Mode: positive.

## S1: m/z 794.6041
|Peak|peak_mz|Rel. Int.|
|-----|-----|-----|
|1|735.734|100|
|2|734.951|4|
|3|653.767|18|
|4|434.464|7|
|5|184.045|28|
Tentative composition C46H85NO7P+. Some main peaks are unassigned, so the spectrum may be mixed. Elutes at 3773 s.

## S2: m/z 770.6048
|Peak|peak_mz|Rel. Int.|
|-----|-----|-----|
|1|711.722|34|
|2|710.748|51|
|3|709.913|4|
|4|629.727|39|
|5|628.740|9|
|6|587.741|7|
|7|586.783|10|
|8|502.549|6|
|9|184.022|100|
Tentative composition C44H85NO7P+. Some main peaks are unassigned, so the spectrum may be mixed. Elutes at 3719 s.

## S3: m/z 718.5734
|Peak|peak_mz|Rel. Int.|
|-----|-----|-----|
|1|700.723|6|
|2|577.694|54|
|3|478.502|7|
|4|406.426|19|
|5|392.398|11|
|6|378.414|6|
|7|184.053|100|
Likely the lipid PC O-32:1 (C40H80NO7P, [M+H]+). Elutes at 3747 s.

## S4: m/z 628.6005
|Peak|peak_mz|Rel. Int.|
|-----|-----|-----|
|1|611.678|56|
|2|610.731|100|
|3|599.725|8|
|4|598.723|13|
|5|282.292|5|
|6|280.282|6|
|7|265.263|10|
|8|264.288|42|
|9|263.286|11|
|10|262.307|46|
Composition C42H78NO2+; not identified further. A better scan would help confirm this. Some main peaks are unassigned, so the spectrum may be mixed. Elutes at 3718 s.

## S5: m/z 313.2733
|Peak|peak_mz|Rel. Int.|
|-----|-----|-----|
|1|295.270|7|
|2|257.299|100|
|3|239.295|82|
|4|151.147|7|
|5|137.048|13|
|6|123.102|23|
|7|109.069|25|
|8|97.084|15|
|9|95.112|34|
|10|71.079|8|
Composition C19H37O3+; not identified further. A better scan would help confirm this. Some main peaks are unassigned, so the spectrum may be mixed. Elutes at 3782 s.

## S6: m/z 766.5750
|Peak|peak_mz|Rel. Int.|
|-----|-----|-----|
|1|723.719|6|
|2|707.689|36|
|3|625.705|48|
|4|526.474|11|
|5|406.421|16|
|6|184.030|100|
Tentative composition C44H81NO7P+. Class: Glycerophospholipids. Elutes at 3742 s.

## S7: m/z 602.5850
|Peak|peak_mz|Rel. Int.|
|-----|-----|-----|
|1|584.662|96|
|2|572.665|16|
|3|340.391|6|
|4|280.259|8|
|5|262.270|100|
Tentative composition C40H76NO2+. Some main peaks are unassigned, so the spectrum may be mixed. Elutes at 3719 s.

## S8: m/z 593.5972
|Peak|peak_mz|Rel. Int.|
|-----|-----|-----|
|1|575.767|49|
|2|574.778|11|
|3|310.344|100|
Tentative composition C38H77N2O2+. A better scan would help confirm this. Elutes at 3762 s.

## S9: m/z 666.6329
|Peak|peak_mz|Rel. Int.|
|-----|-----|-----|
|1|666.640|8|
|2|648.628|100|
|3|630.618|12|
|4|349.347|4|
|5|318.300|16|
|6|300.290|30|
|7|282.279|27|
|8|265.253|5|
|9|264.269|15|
Tentatively the lipid Cer 42:1;O3 (C42H83NO4, [M+H]+). Elutes at 3757 s.
Fragment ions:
666.640: C42H84NO4+ (precursor)
648.628: C42H82NO3+ (loss of H2O)
630.618: C42H80NO2+ (loss of 2 H2O)
349.347: C24H45O+
318.300: C18H40NO3+
300.290: C18H38NO2+
282.279: C18H36NO+
265.253: C18H33O+
264.269: C18H34N+

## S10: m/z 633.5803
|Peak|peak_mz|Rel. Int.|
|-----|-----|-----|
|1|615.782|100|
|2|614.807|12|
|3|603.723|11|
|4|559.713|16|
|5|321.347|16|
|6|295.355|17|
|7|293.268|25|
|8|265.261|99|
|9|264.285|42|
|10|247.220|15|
Tentative composition C41H77O4+. A better scan would help confirm this. Some main peaks are unassigned, so the spectrum may be mixed. Elutes at 3729 s.

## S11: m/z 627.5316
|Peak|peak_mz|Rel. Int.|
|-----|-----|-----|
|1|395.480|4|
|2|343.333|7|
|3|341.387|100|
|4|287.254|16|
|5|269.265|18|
Composition C41H71O4+; not identified further. A better scan would help confirm this. Some main peaks are unassigned, so the spectrum may be mixed. Elutes at 3703 s.

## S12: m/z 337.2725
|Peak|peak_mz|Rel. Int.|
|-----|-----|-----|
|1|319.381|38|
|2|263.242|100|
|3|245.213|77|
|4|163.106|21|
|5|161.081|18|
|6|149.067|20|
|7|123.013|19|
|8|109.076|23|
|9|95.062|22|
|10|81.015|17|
Tentative composition C21H37O3+. Some main peaks are unassigned, so the spectrum may be mixed. Elutes at 3715 s.

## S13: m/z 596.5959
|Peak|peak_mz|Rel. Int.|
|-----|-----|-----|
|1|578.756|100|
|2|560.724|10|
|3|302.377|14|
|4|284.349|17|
Tentative composition C38H78NO3+. Some main peaks are unassigned, so the spectrum may be mixed. Elutes at 3774 s.

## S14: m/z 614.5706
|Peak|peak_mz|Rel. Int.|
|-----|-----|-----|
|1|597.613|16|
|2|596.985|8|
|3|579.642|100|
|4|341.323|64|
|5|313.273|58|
Tentative composition C37H76NO5+. Elutes at 3792 s.

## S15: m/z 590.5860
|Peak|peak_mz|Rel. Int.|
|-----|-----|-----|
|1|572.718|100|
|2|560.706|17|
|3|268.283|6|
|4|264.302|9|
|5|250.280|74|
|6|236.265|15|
Composition C39H76NO2+; not identified further. A better scan would help confirm this. Some main peaks are unassigned, so the spectrum may be mixed. Elutes at 3770 s.

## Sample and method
Organism or sample type: Papio anubis
Mass spectrometer: LTQ Orbitrap Velos (Thermo Scientific)
Sample: material: fetal cardiac tissue
Study: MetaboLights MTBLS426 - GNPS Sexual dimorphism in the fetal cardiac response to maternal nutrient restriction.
Keywords: Papio anubis
